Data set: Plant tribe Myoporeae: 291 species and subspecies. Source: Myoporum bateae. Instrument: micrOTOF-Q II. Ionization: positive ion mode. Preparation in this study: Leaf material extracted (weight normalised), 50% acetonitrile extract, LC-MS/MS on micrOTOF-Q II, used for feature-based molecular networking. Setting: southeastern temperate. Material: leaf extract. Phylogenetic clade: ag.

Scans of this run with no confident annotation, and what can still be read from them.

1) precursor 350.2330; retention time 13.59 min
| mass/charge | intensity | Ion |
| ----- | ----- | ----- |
| 81.070 | 278 |  |
| 85.065 | 994 | C5H9O+ |
| 123.116 | 387 |  |
| 150.092 | 614 | C9H12NO+ |
| 192.177 | 378 |  |
| 220.170 | 9999 | C14H22NO+ |
| 221.173 | 1583 |  |
| 266.176 | 1618 | C15H24NO3+ (loss of C5H8O) |
| 267.182 | 424 |  |
| 304.225 | 261 |  |
Call: Best ion formula, uncertain: C20H32NO4+.

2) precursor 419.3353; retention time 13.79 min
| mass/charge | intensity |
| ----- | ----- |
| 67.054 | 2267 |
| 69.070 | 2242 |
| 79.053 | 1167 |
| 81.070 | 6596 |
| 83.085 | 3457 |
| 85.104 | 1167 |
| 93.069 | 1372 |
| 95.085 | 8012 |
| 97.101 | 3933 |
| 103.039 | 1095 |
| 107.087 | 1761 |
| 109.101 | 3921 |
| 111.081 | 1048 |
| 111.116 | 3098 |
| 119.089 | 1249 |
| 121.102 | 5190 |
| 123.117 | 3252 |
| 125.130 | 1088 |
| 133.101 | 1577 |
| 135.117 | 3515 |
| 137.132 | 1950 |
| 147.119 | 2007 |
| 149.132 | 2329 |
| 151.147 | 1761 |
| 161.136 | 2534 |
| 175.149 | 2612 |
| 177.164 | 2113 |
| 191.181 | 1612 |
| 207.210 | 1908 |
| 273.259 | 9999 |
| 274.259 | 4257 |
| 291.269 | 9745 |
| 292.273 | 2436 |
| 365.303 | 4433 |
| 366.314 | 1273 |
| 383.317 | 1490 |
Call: Precursor loses 2 H2O to 383.317, 3 H2O to 365.303. Small ions: 121.102 C9H13+, 111.116 C8H15+, 107.087 C8H11+, 103.039 C4H7O3+, 97.101 C7H13+, 83.085 C6H11+, 69.070 C5H9+. Ranked ion formulas (unconfirmed): C23H47O6+, score 0.41; C24H43N4O2+, score 0.18.

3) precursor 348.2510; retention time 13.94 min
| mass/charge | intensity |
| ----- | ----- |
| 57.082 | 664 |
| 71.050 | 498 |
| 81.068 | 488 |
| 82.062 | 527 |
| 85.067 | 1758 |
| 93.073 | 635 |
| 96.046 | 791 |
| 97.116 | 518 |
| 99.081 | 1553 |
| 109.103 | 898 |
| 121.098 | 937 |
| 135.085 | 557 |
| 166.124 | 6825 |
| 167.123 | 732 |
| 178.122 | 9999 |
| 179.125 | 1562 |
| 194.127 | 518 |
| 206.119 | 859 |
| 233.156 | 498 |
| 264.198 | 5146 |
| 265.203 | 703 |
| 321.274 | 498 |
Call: Ranked ion formulas (unconfirmed): C21H34NO3+, score 0.70. Top candidate: [M+H]+ of C21H33NO3. Under C21H34NO3+: fragments: 264.198 C16H26NO2+, 233.156 C15H21O2+, 206.119 C12H16NO2+, 178.122 C11H16NO+, 166.124 C10H16NO+, 109.103 C8H13+, 99.081 C6H11O+, 96.046 C5H6NO+, 81.068 C6H9+, 71.050 C4H7O+.

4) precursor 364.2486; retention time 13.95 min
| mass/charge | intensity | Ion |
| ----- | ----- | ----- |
| 85.064 | 1531 | C5H9O+ |
| 93.066 | 317 |  |
| 121.104 | 460 |  |
| 123.114 | 355 |  |
| 164.108 | 417 | C10H14NO+ |
| 165.113 | 485 | C7H17O4+ |
| 166.120 | 448 |  |
| 178.122 | 454 | C11H16NO+ |
| 179.135 | 348 |  |
| 206.205 | 336 |  |
| 225.246 | 367 |  |
| 234.187 | 9999 | C15H24NO+ |
| 235.189 | 2228 |  |
| 235.249 | 467 |  |
| 252.202 | 479 |  |
| 280.191 | 2527 | C16H26NO3+ (loss of C5H8O) |
| 281.187 | 473 | C20H25O+ (loss of CH9NO3) |
| 318.242 | 977 | C20H32NO2+ (loss of CH2O2) |
Call: Best ion formula, uncertain: C21H34NO4+.

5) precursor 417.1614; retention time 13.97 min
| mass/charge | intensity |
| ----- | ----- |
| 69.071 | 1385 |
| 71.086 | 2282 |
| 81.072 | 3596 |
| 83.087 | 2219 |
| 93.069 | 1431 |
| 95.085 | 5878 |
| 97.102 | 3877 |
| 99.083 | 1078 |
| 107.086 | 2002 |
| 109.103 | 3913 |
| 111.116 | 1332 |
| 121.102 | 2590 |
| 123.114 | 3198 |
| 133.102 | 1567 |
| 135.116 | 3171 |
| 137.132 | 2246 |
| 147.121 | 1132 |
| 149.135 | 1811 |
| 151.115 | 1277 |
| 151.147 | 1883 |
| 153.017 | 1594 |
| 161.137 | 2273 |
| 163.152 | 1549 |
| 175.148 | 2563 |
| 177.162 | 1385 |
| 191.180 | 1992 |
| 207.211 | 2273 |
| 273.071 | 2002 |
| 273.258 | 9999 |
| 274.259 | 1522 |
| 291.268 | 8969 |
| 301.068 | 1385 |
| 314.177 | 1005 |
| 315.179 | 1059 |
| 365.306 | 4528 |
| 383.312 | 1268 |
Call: Small ions: 111.116 C8H15+, 109.103 C8H13+, 97.102 C7H13+, 83.087 C6H11+, 81.072 C6H9+, 71.086 C5H11+, 69.071 C5H9+.

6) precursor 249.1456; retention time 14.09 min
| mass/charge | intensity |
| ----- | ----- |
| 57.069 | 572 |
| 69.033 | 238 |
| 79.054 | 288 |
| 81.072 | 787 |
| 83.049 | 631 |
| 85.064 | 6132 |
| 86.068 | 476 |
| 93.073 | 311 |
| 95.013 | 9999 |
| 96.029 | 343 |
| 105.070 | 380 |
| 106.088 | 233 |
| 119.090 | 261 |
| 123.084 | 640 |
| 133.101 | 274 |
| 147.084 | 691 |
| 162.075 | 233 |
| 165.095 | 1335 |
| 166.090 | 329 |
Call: Small ions: 81.072 C6H9+, 57.069 C4H9+. Ranked ion formulas (unconfirmed): C15H21O3+, score 0.45.

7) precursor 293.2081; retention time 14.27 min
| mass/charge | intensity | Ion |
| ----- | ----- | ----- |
| 67.053 | 6279 | C5H7+ |
| 69.069 | 4824 | C5H9+ |
| 79.054 | 4633 | C6H7+ |
| 81.070 | 9999 | C6H9+ |
| 83.050 | 1357 | C5H7O+ |
| 83.084 | 1794 |  |
| 91.055 | 2981 | C7H7+ |
| 93.071 | 4748 | C7H9+ |
| 95.087 | 6420 | C7H11+ |
| 105.071 | 4538 | C8H9+ |
| 107.049 | 1282 | C7H7O+ |
| 107.086 | 5185 | C8H11+ |
| 109.067 | 2261 | C7H9O+ |
| 109.102 | 3457 | C8H13+ |
| 119.085 | 5395 | C9H11+ |
| 121.066 | 1586 | C8H9O+ |
| 121.104 | 2469 |  |
| 123.118 | 1329 | C9H15+ |
| 131.090 | 2392 |  |
| 133.100 | 6020 | C10H13+ |
| 135.082 | 1520 | C9H11O+ |
| 135.117 | 2193 | C10H15+ |
| 137.098 | 1291 | C9H13O+ |
| 145.103 | 4016 | C11H13+ |
| 147.117 | 4235 | C11H15+ |
| 149.095 | 4321 | C10H13O+ |
| 149.133 | 1633 | C11H17+ |
| 151.110 | 3000 |  |
| 159.117 | 2070 | C12H15+ |
| 173.098 | 1130 |  |
| 173.129 | 1794 |  |
| 177.127 | 1719 | C12H17O+ |
| 219.144 | 1291 |  |
| 257.186 | 1235 |  |
| 275.200 | 6581 | C18H27O2+ (loss of H2O) |
| 276.202 | 1482 |  |
Call: Ion formula C18H29O3+; adduct and structure open. Class: Fatty Acyls. A better scan would help confirm this.

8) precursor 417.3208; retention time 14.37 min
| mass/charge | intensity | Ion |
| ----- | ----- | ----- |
| 69.069 | 936 | C5H9+ |
| 71.050 | 3364 | C4H7O+ |
| 81.067 | 1390 |  |
| 83.086 | 1066 | C6H11+ |
| 93.074 | 593 |  |
| 95.086 | 2317 | C7H11+ |
| 97.066 | 1937 | C6H9O+ |
| 97.100 | 843 | C7H13+ |
| 99.080 | 1380 | C6H11O+ |
| 107.086 | 1872 | C8H11+ |
| 109.102 | 2159 | C8H13+ |
| 111.080 | 1631 | C7H11O+ |
| 113.094 | 630 |  |
| 121.103 | 5302 | C9H13+ |
| 123.119 | 723 |  |
| 125.092 | 640 |  |
| 133.104 | 751 |  |
| 135.117 | 2622 | C10H15+ |
| 137.133 | 908 | C10H17+ |
| 149.136 | 732 |  |
| 161.131 | 704 |  |
| 163.148 | 973 | C12H19+ |
| 175.166 | 593 |  |
| 189.166 | 2123 | C14H21+ |
| 191.182 | 964 | C14H23+ |
| 203.179 | 732 | C15H23+ |
| 271.247 | 575 |  |
| 272.269 | 593 |  |
| 289.255 | 7792 | C20H33O+ |
| 290.255 | 1344 |  |
| 307.265 | 9999 | C20H35O2+ |
| 308.272 | 3430 |  |
| 309.274 | 584 |  |
| 381.298 | 6210 | C23H41O4+ (loss of 2 H2O) |
| 382.303 | 1001 |  |
| 383.371 | 602 |  |
Call: C23H45O6+; most likely C23H44O6 as [M+H]+. No structure assigned.

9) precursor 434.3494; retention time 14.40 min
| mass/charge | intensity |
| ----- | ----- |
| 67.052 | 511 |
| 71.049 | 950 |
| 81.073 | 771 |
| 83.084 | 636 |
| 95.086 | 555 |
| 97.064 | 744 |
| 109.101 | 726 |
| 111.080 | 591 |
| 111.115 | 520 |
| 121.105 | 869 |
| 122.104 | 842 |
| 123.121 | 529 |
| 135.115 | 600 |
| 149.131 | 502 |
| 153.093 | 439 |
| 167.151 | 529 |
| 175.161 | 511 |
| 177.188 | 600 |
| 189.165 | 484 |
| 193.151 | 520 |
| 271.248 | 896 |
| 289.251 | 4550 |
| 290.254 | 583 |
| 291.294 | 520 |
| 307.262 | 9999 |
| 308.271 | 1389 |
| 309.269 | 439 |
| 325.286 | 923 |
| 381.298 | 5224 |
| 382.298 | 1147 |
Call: Ranked ion formulas (unconfirmed): C23H48NO6+, score 0.10.

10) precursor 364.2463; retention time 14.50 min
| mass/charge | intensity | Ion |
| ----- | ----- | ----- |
| 69.069 | 252 |  |
| 83.084 | 329 |  |
| 85.065 | 1734 | C5H9O+ |
| 93.066 | 295 |  |
| 96.042 | 414 |  |
| 108.049 | 316 |  |
| 123.113 | 282 |  |
| 147.085 | 231 |  |
| 164.116 | 218 |  |
| 166.123 | 346 |  |
| 178.121 | 572 |  |
| 187.075 | 290 |  |
| 206.179 | 290 |  |
| 234.185 | 9999 | C15H24NO+ |
| 234.273 | 218 |  |
| 235.188 | 2085 |  |
| 236.188 | 500 |  |
| 252.197 | 333 |  |
| 280.193 | 1396 | C16H26NO3+ (loss of C5H8O) |
| 281.196 | 560 |  |
| 318.243 | 880 | C20H32NO2+ (loss of CH2O2) |
| 319.246 | 329 |  |
Call: Best ion formula, uncertain: C21H34NO4+.

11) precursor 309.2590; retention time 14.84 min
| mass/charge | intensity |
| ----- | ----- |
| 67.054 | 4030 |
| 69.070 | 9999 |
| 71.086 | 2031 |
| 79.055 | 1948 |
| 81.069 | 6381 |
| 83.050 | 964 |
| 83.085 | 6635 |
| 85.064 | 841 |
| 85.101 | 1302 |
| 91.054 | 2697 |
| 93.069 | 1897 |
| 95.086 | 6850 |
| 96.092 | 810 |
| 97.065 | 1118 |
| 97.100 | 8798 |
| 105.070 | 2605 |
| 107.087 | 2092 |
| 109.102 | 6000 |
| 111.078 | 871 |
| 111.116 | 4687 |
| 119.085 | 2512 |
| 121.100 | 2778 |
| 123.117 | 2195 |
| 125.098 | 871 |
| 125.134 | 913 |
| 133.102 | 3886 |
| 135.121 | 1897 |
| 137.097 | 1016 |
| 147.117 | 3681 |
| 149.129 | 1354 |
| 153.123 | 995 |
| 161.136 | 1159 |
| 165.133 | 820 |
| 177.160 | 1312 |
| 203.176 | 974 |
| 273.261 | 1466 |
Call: Small ions: 125.134 C9H17+, 111.116 C8H15+, 109.102 C8H13+, 107.087 C8H11+, 97.100 C7H13+, 85.101 C6H13+, 83.085 C6H11+, 79.055 C6H7+, 71.086 C5H11+, 69.070 C5H9+. Ranked ion formulas (unconfirmed): C23H33+, score 0.36.

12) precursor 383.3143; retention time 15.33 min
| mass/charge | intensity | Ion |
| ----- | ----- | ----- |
| 57.035 | 363 |  |
| 61.027 | 621 | C2H5O2+ |
| 69.072 | 635 | C5H9+ |
| 75.042 | 342 |  |
| 81.068 | 642 |  |
| 83.092 | 774 |  |
| 85.064 | 342 |  |
| 93.070 | 349 |  |
| 95.084 | 2037 | C7H11+ |
| 97.102 | 1026 | C7H13+ |
| 109.102 | 1102 | C8H13+ |
| 111.119 | 460 | C8H15+ |
| 117.056 | 9999 | C5H9O3+ |
| 118.062 | 635 |  |
| 121.098 | 586 |  |
| 123.117 | 970 | C9H15+ |
| 133.101 | 356 |  |
| 137.139 | 565 |  |
| 147.123 | 363 |  |
| 149.130 | 760 |  |
| 249.275 | 460 |  |
| 291.265 | 621 |  |
| 365.316 | 677 |  |
| 383.318 | 537 | C23H43O4+ precursor |
Call: Best ion formula, uncertain: C23H43O4+.

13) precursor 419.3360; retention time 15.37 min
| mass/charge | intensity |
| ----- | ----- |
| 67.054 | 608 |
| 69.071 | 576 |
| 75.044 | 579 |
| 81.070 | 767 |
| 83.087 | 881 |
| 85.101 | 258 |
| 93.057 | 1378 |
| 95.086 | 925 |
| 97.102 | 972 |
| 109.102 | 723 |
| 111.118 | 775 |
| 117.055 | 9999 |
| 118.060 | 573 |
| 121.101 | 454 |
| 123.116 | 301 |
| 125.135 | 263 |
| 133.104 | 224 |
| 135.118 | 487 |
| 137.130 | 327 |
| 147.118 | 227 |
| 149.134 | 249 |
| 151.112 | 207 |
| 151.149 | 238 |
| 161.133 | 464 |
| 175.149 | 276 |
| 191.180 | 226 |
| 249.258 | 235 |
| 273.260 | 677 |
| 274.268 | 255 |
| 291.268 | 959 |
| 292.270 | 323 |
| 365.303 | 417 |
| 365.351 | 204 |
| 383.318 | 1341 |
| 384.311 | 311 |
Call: Precursor loses 2 H2O to 383.318. Small ions: 117.055 C5H9O3+, 111.118 C8H15+, 109.102 C8H13+, 97.102 C7H13+, 83.087 C6H11+, 75.044 C3H7O2+, 69.071 C5H9+. Ranked ion formulas (unconfirmed): C23H47O6+, score 0.49; C24H43N4O2+, score 0.17.

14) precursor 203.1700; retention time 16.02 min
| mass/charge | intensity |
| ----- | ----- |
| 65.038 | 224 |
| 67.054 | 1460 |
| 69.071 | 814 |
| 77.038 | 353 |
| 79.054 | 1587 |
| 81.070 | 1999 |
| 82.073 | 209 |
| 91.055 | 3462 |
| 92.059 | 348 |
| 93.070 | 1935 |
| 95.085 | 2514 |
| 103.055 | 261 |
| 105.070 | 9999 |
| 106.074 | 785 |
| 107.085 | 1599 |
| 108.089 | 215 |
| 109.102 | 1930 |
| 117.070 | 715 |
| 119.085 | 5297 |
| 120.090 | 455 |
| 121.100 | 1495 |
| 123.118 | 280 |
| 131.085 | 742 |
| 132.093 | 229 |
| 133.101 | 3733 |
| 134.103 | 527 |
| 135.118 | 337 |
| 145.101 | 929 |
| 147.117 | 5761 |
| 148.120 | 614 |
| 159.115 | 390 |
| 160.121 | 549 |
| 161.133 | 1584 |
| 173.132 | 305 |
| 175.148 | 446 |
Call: Not annotated.

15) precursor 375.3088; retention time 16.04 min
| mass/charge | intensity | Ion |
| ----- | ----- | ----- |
| 67.054 | 2231 | C5H7+ |
| 69.071 | 3305 | C5H9+ |
| 71.089 | 985 |  |
| 79.054 | 553 | C6H7+ |
| 81.070 | 4223 | C6H9+ |
| 83.085 | 5380 | C6H11+ |
| 84.089 | 871 |  |
| 85.066 | 547 | C5H9O+ |
| 85.103 | 1293 | C6H13+ |
| 95.085 | 5688 | C7H11+ |
| 97.066 | 771 | C6H9O+ |
| 97.102 | 5605 | C7H13+ |
| 98.105 | 855 |  |
| 107.086 | 1136 | C8H11+ |
| 109.100 | 4091 | C8H13+ |
| 111.118 | 2185 | C8H15+ |
| 121.100 | 2851 | C9H13+ |
| 123.114 | 1506 |  |
| 125.096 | 563 | C8H13O+ |
| 135.118 | 3825 | C10H15+ |
| 137.131 | 959 |  |
| 139.114 | 553 |  |
| 149.133 | 1772 | C11H17+ |
| 163.150 | 959 | C12H19+ |
| 165.163 | 714 | C12H21+ |
| 166.122 | 1428 |  |
| 177.162 | 735 |  |
| 178.126 | 1366 |  |
| 191.179 | 834 | C14H23+ |
| 247.241 | 4182 | C18H31+ |
| 248.243 | 756 |  |
| 265.252 | 9999 | C18H33O+ |
| 266.256 | 1846 |  |
| 292.237 | 724 |  |
| 339.291 | 4995 | C21H39O3+ (loss of 2 H2O) |
| 340.288 | 1449 |  |
Call: Probably MG 18:0;O, C21H42O5, as [M+H]+.

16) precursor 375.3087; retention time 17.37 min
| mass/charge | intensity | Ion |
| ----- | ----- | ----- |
| 67.053 | 2408 | C5H7+ |
| 69.070 | 4021 | C5H9+ |
| 71.085 | 1769 | C5H11+ |
| 79.054 | 1916 | C6H7+ |
| 81.070 | 3457 | C6H9+ |
| 83.085 | 4282 | C6H11+ |
| 85.066 | 966 | C5H9O+ |
| 85.099 | 1687 |  |
| 93.071 | 1793 | C7H9+ |
| 95.085 | 6010 | C7H11+ |
| 96.087 | 803 |  |
| 97.065 | 3169 | C6H9O+ |
| 97.101 | 4675 | C7H13+ |
| 107.084 | 4201 | C8H11+ |
| 109.101 | 3137 | C8H13+ |
| 111.081 | 1204 | C7H11O+ |
| 111.117 | 1695 | C8H15+ |
| 121.102 | 9999 | C9H13+ |
| 122.107 | 901 |  |
| 123.118 | 2154 | C9H15+ |
| 135.118 | 9174 | C10H15+ |
| 137.131 | 1007 | C10H17+ |
| 139.112 | 1384 | C9H15O+ |
| 149.132 | 2514 | C11H17+ |
| 151.147 | 1007 | C11H19+ |
| 153.129 | 835 | C10H17O+ |
| 153.159 | 803 |  |
| 163.148 | 2309 | C12H19+ |
| 165.164 | 1720 | C12H21+ |
| 177.164 | 762 | C13H21+ |
| 247.243 | 7157 | C18H31+ |
| 248.244 | 2915 |  |
| 265.254 | 7143 | C18H33O+ |
| 266.252 | 884 |  |
| 339.285 | 1974 |  |
| 340.292 | 975 |  |
Call: Probably MG 18:0;O, C21H42O5, as [M+H]+.
